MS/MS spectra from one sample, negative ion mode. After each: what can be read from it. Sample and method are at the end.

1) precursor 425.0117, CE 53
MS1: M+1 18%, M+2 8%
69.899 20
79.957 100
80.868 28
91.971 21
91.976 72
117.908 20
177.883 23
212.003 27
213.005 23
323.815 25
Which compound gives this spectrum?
Likely inorganic or metal-containing ion. This scan alone may not settle the call. Confidence 0.78. RT = 274 s

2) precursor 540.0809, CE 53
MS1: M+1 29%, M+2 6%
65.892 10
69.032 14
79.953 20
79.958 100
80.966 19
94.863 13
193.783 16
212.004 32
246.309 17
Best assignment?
Likely inorganic or metal-containing ion. Confidence 0.65. RT = 267 s

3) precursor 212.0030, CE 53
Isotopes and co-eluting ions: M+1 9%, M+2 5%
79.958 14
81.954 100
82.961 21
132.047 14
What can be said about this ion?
Likely inorganic or metal-containing ion. Confidence 0.80. RT = 274 s

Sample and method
Source: Rattus norvegicus
MS platform: Thermo Q Exactive Orbitrap
Preparation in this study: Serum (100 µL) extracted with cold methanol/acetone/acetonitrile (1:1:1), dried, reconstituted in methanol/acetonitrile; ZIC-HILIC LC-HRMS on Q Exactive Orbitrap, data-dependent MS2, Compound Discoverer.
This injection: treatment: fluoxetine; time: 3 weeks treatment; health: control (group housed); dose: 15 mg/kg/day; material: serum
Data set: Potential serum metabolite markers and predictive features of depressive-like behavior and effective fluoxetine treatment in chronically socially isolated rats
